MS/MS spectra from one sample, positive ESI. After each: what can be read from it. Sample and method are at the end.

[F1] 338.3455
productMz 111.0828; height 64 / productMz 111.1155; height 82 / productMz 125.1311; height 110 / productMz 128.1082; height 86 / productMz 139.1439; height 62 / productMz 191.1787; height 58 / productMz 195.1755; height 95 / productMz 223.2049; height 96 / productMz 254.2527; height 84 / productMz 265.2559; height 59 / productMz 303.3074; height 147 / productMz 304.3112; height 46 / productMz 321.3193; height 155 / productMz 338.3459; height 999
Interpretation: Precursor loses H2O + NH3 to 303.3074. By mass alone: 125.1311 C9H17+, 111.1155 C8H15+. Elutes at 369 s.

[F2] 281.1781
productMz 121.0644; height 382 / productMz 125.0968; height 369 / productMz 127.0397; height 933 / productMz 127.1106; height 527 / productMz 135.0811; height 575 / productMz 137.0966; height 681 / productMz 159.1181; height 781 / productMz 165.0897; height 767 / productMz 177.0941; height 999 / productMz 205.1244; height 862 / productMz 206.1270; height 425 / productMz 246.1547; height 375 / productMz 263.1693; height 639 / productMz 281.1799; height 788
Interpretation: No annotation. Elutes at 176 s.

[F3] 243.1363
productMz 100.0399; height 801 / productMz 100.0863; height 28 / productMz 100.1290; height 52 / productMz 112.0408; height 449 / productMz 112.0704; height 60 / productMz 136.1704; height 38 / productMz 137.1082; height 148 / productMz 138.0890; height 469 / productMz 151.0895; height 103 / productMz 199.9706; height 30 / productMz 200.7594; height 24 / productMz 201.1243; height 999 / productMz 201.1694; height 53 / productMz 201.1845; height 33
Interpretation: [M+H]+ of C11H18N2O4; best candidate, uncertain: UNII-73HDP58ZFK, CC(=O)N(O)CCCCCN1C(=O)CCC1=O. A better scan would help confirm this. Elutes at 100 s.
Structure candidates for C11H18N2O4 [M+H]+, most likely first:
UNII-73HDP58ZFK, CC(=O)N(O)CCCCCN1C(=O)CCC1=O, p=51%
other, p=49%
Fragment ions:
100.0399: C4H6NO2+
137.1082: C8H13N2+
201.1243: C9H17N2O3+ loss of C2H2O

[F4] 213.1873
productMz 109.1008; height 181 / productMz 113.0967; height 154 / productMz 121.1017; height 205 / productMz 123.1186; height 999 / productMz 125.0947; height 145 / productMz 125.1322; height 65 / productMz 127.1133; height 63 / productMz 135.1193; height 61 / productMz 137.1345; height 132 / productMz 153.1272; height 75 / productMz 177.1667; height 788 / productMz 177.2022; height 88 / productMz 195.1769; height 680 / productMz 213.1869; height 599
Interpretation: Precursor loses H2O to 195.1769. By mass alone: 113.0967 C7H13O+. Elutes at 202 s.

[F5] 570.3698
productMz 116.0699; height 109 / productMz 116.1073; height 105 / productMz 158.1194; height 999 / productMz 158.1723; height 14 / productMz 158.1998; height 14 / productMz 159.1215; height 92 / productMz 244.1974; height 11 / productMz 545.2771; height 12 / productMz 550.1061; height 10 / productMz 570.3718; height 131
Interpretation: By mass alone: 116.1073 C6H14NO+, 116.0699 C5H10NO2+. Elutes at 141 s.

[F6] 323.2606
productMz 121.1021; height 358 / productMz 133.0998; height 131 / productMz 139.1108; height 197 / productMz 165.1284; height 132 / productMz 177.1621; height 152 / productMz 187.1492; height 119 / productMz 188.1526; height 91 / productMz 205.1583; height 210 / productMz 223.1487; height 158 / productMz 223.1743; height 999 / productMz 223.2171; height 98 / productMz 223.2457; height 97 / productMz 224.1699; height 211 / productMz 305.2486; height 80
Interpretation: Best ion formula, uncertain: C20H35O3+. A better scan would help confirm this. Much of the strong signal is not assigned to this ion. Elutes at 258 s.

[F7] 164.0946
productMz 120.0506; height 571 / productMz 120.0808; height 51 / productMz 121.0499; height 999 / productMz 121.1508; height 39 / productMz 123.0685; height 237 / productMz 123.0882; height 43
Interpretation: [M+H]+ of C7H9N5; best candidate, uncertain: 6-dimethylaminopurine, CN(C)c1ncnc2nc[nH]c12. Elutes at 35 s.
Fragment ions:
121.0499: C5H5N4+ loss of C2H5N

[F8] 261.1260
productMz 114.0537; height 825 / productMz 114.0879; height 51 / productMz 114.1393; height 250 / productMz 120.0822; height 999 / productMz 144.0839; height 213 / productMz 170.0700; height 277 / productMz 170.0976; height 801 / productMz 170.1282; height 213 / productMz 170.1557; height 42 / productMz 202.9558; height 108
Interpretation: Composition C14H17N2O3+; not identified further. A better scan would help confirm this. Elutes at 109 s.

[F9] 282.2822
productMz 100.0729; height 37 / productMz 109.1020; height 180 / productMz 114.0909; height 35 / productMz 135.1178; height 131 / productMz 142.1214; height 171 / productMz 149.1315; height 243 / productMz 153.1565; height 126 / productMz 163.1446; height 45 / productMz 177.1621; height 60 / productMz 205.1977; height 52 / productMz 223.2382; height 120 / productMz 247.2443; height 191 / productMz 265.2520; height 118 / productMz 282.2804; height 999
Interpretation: Best ion formula, uncertain: C18H36NO+. A better scan would help confirm this. Elutes at 317 s.

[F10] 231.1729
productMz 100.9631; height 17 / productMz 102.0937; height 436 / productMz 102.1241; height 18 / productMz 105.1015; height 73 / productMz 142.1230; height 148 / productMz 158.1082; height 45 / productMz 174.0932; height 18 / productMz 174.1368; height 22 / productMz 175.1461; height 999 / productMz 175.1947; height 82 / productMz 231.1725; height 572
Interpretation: No confident match or formula. Elutes at 104 s.

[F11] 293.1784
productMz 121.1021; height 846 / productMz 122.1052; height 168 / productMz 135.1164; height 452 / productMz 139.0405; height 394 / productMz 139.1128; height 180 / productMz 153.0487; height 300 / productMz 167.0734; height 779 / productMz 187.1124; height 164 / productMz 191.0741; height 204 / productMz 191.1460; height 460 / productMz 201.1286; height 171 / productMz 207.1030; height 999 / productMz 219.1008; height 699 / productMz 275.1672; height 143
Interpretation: Candidate ion formulas, none certain: C14H29O4S+ (score 0.48, explains 46%). Precursor loses H2O to 275.1672. By mass alone: 135.1164 C10H15+, 121.1021 C9H13+. Elutes at 186 s.

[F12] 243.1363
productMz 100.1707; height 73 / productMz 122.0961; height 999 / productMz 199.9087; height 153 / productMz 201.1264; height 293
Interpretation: [M+H]+ of C11H18N2O4; best candidate, uncertain: UNII-73HDP58ZFK, CC(=O)N(O)CCCCCN1C(=O)CCC1=O. A better scan would help confirm this. Elutes at 101 s.
Structure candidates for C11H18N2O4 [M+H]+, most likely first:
UNII-73HDP58ZFK, CC(=O)N(O)CCCCCN1C(=O)CCC1=O, p=53%
other, p=47%
Fragment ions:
122.0961: C8H12N+

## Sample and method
Organism or sample type: Salinispora mooreana
Acquired on: 6520 Quadrupole Time-of-Flight LC/MS
Preparation in this study: Cultures grown in A1 medium, extracted with ethyl acetate at day 7 and 12; LC-MS on an Agilent 6520 Q-TOF, positive ionization.
Strain: CNS_237
Setting: isolation site: Palau
Medium: A1 medium
Time: day 12
Extract: ethyl acetate
Data set: Salinispora chemotyping project
